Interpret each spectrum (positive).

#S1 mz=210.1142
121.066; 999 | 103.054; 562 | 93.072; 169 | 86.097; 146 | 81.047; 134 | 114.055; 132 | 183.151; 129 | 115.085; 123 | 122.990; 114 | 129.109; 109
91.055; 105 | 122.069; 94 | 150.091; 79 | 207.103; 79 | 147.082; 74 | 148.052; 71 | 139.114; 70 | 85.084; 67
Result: Small ions: 121.066 C8H9O+, 114.055 C5H8NO2+, 91.055 C7H7+, 86.097 C5H12N+. No formula scored well. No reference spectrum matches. Retention time: 1.2 min.

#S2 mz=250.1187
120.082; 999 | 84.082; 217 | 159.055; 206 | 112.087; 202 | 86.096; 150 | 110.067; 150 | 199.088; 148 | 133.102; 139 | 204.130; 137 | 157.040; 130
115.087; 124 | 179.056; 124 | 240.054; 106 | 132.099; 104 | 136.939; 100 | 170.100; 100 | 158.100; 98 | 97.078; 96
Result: Main product ions: 120.082 C8H10N+, 84.082 C5H10N+. Tentative composition C12H16N3O3+. Retention time: 1.7 min.

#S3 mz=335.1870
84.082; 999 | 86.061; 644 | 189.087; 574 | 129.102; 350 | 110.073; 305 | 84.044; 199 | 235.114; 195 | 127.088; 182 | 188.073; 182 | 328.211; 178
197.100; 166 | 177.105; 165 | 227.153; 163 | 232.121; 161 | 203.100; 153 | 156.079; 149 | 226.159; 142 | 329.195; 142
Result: Small ions: 86.061 C4H8NO+, 84.082 C5H10N+, 84.044 C4H6NO+. Often a marker: 84.082 (lysine or pipecolate immonium), 84.044 (glutamate or glutamine fragment); isomers are possible. No formula scored well. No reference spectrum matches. Retention time: 2.2 min.

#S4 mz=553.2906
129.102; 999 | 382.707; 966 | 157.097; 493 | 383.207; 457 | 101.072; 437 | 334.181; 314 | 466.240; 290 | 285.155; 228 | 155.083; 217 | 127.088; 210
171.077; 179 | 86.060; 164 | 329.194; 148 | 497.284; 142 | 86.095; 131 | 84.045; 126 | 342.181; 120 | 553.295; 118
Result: Small ions: 101.072 C4H9N2O+, 86.060 C4H8NO+, 84.045 C4H6NO+. No formula scored well. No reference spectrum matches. Retention time: 2.3 min.

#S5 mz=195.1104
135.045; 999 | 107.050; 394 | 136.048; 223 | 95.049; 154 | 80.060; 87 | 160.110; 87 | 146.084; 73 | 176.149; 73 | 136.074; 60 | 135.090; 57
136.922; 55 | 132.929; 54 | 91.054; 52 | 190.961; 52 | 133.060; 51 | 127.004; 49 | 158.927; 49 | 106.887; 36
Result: No formula scored well. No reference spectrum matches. Retention time: 5.5 min.

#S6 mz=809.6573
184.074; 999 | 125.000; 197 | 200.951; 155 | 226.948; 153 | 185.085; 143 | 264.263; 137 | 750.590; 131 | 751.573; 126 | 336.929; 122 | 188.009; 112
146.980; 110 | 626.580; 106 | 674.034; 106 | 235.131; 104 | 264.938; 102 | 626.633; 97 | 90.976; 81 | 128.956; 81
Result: Precursor loses C3H9N to 750.590. Likely the lipid SM 42:4;O2 (C47H89N2O6P, [M+H]+). A better scan would help confirm this. Retention time: 6.4 min.

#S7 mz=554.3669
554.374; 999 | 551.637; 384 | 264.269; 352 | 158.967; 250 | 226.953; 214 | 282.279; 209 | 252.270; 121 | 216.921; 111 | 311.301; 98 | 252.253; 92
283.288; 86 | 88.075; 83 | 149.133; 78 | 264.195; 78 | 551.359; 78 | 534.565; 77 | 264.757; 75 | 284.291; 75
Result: Small ions: 149.133 C11H17+, 88.075 C4H10NO+. No formula scored well. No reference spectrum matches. Retention time: 7.0 min.

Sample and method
MS platform: maXis
Medium: fecal culture medium with bile salts
Strain: Enterococcus faecium 513
Run type: medium control
Time: 72 h anaerobic incubation
Extract: methanol
Method: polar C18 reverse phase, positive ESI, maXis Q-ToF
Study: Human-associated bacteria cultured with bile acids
